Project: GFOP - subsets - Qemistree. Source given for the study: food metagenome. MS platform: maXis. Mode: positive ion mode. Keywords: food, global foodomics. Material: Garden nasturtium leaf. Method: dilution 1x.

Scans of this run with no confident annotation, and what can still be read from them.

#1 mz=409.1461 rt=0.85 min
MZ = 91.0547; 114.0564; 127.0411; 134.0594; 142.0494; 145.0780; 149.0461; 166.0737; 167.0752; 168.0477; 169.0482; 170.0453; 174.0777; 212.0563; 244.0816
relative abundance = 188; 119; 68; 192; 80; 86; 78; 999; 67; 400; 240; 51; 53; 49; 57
By mass alone: 174.0777 C8H8N5+, 149.0461 C6H5N4O+, 142.0494 C6H8NO3+, 91.0547 C7H7+. Often a marker: 91.0547 (benzyl or tropylium); isomers are possible. Formula: undetermined. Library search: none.

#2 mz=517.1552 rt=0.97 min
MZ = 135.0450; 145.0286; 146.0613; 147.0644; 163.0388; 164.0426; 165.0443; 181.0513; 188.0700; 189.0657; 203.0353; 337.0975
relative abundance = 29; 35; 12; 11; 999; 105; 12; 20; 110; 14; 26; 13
Tentative composition C22H29O14+. Another ion of the same compound would help confirm this.
Peak assignments: 163.0388 C9H7O3+

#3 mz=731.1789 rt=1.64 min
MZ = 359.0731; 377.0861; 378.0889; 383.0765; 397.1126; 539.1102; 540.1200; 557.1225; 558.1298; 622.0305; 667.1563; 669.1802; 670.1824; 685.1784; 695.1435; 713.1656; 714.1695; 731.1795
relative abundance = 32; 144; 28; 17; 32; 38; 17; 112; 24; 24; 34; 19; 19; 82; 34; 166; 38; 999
Ion formula C32H36NaO18+; adduct and structure open. A better scan would help confirm this.

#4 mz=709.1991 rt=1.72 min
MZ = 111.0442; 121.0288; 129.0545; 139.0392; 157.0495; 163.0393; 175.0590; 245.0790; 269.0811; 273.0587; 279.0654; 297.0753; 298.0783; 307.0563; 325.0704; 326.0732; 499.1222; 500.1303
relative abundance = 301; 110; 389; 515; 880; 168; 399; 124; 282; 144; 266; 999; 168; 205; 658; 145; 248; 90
[M+H]+ of C32H36O18; a weak lead is O=C(OC1CC(O)(C(=O)O)CC(O)C1O)C1C(C(=O)OC2CC(O)(C(=O)O)CC(O)C2O)C(c2ccc(O)c(O)c2)C1c1ccc(O)c(O)c1 or something close to it.
Candidates for C32H36O18 [M+H]+, with the chance of each: O=C(OC1CC(O)(C(=O)O)CC(O)C1O)C1C(C(=O)OC2CC(O)(C(=O)O)CC(O)C2O)C(c2ccc(O)c(O)c2)C1c1ccc(O)c(O)c1: 0.29; not listed: 0.71
Peak assignments: 111.0442 C6H7O2+; 121.0288 C7H5O2+; 129.0545 C6H9O3+; 139.0392 C7H7O3+; 157.0495 C7H9O4+; 163.0393 C9H7O3+; 269.0811 C16H13O4+; 279.0654 C17H11O4+; 297.0753 C17H13O5+; 325.0704 C18H13O6+; 499.1222 C25H23O11+

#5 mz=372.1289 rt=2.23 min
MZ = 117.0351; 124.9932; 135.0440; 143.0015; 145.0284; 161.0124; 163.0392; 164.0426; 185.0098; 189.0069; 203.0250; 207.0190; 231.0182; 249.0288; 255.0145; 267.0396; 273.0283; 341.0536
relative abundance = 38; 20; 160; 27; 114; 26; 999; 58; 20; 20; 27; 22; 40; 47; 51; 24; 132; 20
Tentatively Chlorogenic Acid, O=C(C=Cc1ccc(O)c(O)c1)OC1CC(O)(C(=O)O)CC(O)C1O (C16H18O9, [M+NH4]+). Another ion of the same compound would help confirm this.
Peak assignments: 135.0440 C8H7O2+; 145.0284 C9H5O2+; 163.0392 C9H7O3+; 255.0145 C10H7O8+

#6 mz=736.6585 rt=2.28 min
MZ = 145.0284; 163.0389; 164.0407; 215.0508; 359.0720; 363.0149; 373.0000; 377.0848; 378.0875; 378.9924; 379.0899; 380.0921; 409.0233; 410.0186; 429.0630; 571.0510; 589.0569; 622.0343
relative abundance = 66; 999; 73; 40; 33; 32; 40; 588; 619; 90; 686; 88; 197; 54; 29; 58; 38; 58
Tentative formulas, best first: C42H91NO6P+ 0.13. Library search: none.

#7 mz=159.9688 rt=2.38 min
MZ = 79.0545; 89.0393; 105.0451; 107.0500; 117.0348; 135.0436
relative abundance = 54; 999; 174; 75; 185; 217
Formula: undetermined. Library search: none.

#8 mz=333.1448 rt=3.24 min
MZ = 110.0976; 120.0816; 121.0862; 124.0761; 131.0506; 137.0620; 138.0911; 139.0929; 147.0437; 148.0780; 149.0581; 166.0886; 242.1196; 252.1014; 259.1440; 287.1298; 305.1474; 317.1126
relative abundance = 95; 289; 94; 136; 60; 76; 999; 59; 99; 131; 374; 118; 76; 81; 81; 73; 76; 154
Tentative composition C17H21N2O5+.
Peak assignments: 120.0816 C8H10N+; 124.0761 C7H10NO+; 138.0911 C8H12NO+; 147.0437 C9H7O2+; 252.1014 C16H14NO2+; 259.1440 C15H19N2O2+; 317.1126 C16H17N2O5+

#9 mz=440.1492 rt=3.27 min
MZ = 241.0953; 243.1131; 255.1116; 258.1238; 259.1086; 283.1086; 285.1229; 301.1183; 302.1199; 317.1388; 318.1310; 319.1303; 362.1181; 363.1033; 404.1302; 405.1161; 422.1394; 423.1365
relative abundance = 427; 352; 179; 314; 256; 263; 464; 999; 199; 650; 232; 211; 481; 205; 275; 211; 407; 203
Likely formula C19H25N3O7S ([M+H]+, ion C19H26N3O7S+).
Peak assignments: 241.0953 C11H15NO5+•; 243.1131 C14H15N2O2+; 258.1238 C14H16N3O2+; 259.1086 C14H15N2O3+; 283.1086 C16H15N2O3+; 285.1229 C16H17N2O3+; 301.1183 C16H17N2O4+; 317.1388 C18H21O5+; 318.1310 C12H20N3O7+; 319.1303 C16H19N2O5+; 362.1181 C17H20N3O4S+; 422.1394 C19H24N3O6S+

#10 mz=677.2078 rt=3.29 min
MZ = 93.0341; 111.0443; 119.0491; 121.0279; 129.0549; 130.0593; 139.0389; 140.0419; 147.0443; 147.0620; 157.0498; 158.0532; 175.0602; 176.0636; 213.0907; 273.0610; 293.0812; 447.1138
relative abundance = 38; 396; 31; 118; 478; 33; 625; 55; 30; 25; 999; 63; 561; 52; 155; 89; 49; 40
Tentative composition C32H37O16+.
Peak assignments: 111.0443 C6H7O2+; 121.0279 C7H5O2+; 129.0549 C6H9O3+; 139.0389 C7H7O3+; 157.0498 C7H9O4+; 175.0602 C7H11O5+; 213.0907 C14H13O2+; 273.0610 C11H13O8+; 293.0812 C18H13O4+

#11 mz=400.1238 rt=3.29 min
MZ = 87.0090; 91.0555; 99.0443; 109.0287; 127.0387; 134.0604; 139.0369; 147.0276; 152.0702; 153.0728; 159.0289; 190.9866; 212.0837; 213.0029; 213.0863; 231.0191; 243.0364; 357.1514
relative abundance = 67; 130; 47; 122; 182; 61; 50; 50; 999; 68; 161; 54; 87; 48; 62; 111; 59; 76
Likely formula C17H21NO10 ([M+H]+, ion C17H22NO10+).
Peak assignments: 99.0443 C5H7O2+; 109.0287 C6H5O2+; 127.0387 C6H7O3+; 134.0604 C8H8NO+; 152.0702 C8H10NO2+; 159.0289 C6H7O5+; 213.0029 C8H5O7+

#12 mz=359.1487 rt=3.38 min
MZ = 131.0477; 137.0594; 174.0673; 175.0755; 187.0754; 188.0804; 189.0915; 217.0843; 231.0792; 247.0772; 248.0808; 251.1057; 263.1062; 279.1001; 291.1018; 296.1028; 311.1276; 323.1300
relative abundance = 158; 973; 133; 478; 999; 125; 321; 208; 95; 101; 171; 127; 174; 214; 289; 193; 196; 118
Tentatively pinoresinol, COc1cc(C2OCC3C(c4ccc(O)c(OC)c4)OCC23)ccc1O (C20H22O6, [M+H]+).
Candidates for C20H22O6 [M+H]+, with the chance of each: pinoresinol, COc1cc(C2OCC3C(c4ccc(O)c(OC)c4)OCC23)ccc1O: 0.58; COc1ccc(C2OCC3C(c4ccc(O)c(OC)c4)OCC23)cc1O: 0.07; COc1ccc(C2OCC3C(c4ccc(OC)c(O)c4)OCC23)cc1O: 0.05; COc1cc(C2c3cc(O)c(OC)cc3CC3C(O)OCC23)ccc1O: 0.03; not listed: 0.27
Peak assignments: 137.0594 C8H9O2+; 174.0673 C11H10O2+•; 175.0755 C11H11O2+; 187.0754 C12H11O2+; 189.0915 C12H13O2+; 263.1062 C18H15O2+; 291.1018 C19H15O3+; 311.1276 C19H19O4+

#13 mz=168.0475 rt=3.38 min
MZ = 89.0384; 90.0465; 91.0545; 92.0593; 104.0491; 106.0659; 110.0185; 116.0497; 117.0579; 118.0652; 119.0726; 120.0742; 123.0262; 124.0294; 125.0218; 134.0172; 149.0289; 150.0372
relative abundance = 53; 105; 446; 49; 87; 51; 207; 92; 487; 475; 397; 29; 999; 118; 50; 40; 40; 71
Likely formula C8H9NOS ([M+H]+, ion C8H10NOS+).
Peak assignments: 89.0384 C7H5+; 90.0465 C7H6+•; 91.0545 C7H7+; 104.0491 C7H6N+; 106.0659 C7H8N+; 110.0185 C6H6S+•; 116.0497 C8H6N+; 117.0579 C8H7N+•; 118.0652 C8H8N+; 119.0726 C8H9N+•; 123.0262 C7H7S+; 150.0372 C8H8NS+

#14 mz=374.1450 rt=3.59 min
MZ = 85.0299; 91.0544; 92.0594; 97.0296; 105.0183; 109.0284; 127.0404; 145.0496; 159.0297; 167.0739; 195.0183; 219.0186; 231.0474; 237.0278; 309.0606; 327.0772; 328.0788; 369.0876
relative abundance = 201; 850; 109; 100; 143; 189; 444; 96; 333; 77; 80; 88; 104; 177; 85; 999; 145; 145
Ion formula C16H24NO9+; adduct and structure open. Another ion of the same compound would help confirm this.

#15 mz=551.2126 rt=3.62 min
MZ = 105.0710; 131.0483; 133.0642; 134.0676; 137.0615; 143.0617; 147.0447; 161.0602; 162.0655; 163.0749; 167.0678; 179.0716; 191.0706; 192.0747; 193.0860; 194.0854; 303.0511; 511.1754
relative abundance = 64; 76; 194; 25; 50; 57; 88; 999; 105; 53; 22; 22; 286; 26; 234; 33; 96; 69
Likely formula C27H34O12 ([M+H]+, ion C27H35O12+).
Peak assignments: 131.0483 C9H7O+; 133.0642 C9H9O+; 147.0447 C9H7O2+; 161.0602 C10H9O2+; 163.0749 C10H11O2+; 191.0706 C11H11O3+; 193.0860 C11H13O3+; 303.0511 C15H11O7+

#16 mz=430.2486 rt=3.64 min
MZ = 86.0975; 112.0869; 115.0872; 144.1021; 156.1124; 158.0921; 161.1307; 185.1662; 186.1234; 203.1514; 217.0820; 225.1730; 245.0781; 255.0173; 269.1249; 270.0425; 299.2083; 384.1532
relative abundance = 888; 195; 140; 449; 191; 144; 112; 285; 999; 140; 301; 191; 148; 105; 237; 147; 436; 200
By mass alone: 158.0921 C6H12N3O2+, 144.1021 C7H14NO2+, 115.0872 C5H11N2O+, 112.0869 C5H10N3+. Formula: undetermined. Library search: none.

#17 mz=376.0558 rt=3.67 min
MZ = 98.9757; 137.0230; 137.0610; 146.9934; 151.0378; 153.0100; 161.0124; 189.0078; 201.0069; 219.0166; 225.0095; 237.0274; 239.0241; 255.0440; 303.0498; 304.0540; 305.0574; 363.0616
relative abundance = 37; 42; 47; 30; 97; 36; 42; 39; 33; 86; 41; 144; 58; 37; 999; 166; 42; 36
Formula: undetermined. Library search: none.

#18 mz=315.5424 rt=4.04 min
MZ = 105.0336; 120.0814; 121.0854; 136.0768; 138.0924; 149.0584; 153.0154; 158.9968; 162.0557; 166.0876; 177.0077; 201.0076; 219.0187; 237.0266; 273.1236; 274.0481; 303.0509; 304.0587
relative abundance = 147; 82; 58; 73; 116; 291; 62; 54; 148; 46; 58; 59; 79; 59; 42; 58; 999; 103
Formula: undetermined. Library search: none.

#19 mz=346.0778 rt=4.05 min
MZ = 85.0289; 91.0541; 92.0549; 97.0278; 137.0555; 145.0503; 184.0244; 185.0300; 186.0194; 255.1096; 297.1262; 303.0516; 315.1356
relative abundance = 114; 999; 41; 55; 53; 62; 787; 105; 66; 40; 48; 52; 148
[M+H]+ of C14H19NO5S2, probably OCC1OC(SC(=S)NCc2ccccc2)C(O)C(O)C1O. Class: Organooxygen compounds.
Candidates for C14H19NO5S2 [M+H]+, with the chance of each: OCC1OC(SC(=S)NCc2ccccc2)C(O)C(O)C1O: 0.73; not listed: 0.27
Peak assignments: 85.0289 C4H5O2+; 91.0541 C7H7+ benzyl/tropylium; 97.0278 C5H5O2+; 145.0503 C6H9O4+

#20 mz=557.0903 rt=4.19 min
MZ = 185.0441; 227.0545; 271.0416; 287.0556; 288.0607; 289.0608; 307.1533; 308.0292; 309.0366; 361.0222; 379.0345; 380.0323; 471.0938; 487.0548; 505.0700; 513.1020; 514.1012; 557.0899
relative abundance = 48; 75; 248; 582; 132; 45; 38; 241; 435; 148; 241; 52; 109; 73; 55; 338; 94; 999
[M+Na]+ of C24H22O14; a weak lead is UNII-Y21Y84KXUM, O=C(O)CC(=O)OCC1OC(Oc2c(-c3ccc(O)cc3)oc3cc(O)cc(O)c3c2=O)C(O)C(O)C1O or something close to it. Class: Flavonoids.
Candidates for C24H22O14 [M+Na]+, with the chance of each: UNII-Y21Y84KXUM, O=C(O)CC(=O)OCC1OC(Oc2c(-c3ccc(O)cc3)oc3cc(O)cc(O)c3c2=O)C(O)C(O)C1O: 0.15; Luteolin 7-O-(6''-malonylglucoside), O=C(O)CC(=O)OCC1OC(Oc2cc(O)c3c(=O)cc(-c4ccc(O)c(O)c4)oc3c2)C(O)C(O)C1O: 0.05; O=C(O)CC(=O)OC1C(CO)OC(Oc2c(-c3ccc(O)cc3)oc3cc(O)cc(O)c3c2=O)C(O)C1O: 0.04; O=C(O)CC(=O)OCC1OC(Oc2cc3c(O)cc(=O)cc-3oc2-c2ccc(O)c(O)c2)C(O)C(O)C1O: 0.03; not listed: 0.73
Peak assignments: 185.0441 C8H9O5+; 227.0545 C10H11O6+; 271.0416 C9H12NaO8+; 287.0556 C15H11O6+; 308.0292 C15H9NaO6+•; 309.0366 C15H10NaO6+; 471.0938 C23H19O11+; 513.1020 C23H22NaO12+; 557.0899 precursor

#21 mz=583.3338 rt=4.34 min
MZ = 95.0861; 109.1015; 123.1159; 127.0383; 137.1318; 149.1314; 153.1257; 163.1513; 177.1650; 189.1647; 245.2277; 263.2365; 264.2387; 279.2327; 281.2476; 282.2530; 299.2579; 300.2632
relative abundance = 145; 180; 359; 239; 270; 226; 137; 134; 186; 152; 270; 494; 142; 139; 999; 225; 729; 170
By mass alone: 109.1015 C8H13+, 95.0861 C7H11+. Formula: undetermined. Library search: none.

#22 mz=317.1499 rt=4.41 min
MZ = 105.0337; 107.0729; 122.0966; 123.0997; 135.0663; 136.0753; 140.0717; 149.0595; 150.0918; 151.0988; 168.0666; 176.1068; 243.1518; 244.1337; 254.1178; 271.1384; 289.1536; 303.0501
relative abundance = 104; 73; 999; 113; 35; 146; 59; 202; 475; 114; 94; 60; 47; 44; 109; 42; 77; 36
Likely formula C17H20N2O4 ([M+H]+, ion C17H21N2O4+).
Peak assignments: 105.0337 C7H5O+; 122.0966 C8H12N+; 136.0753 C8H10NO+; 140.0717 C7H10NO2+; 149.0595 C9H9O2+; 150.0918 C9H12NO+; 151.0988 C9H13NO+•; 168.0666 C8H10NO3+; 176.1068 C11H14NO+; 244.1337 C15H18NO2+; 254.1178 C16H16NO2+

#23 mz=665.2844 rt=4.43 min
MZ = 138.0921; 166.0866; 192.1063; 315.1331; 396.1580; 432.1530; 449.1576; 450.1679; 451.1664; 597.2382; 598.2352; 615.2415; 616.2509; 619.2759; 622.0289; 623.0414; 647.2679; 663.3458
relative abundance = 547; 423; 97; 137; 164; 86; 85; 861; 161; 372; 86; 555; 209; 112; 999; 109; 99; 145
By mass alone: 166.0866 C9H12NO2+, 138.0921 C8H12NO+. Formula: undetermined. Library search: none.

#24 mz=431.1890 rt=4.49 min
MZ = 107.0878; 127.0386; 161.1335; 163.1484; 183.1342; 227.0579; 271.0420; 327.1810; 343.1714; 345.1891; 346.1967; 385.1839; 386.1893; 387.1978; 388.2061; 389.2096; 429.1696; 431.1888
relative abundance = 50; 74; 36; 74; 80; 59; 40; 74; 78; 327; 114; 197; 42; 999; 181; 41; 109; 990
Mass differences fit CH2O2 to 385.1839, C3H2O3 to 345.1891. By mass alone: 163.1484 C12H19+. Formula: undetermined. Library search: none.

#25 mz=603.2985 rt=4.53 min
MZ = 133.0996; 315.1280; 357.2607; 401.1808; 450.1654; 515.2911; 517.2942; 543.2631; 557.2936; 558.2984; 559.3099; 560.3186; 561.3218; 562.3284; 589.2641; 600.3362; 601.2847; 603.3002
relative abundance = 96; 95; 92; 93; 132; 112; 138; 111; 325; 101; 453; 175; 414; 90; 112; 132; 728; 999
Mass differences fit CO2 to 559.3099, CH2O2 to 557.2936. Formula: undetermined. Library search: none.
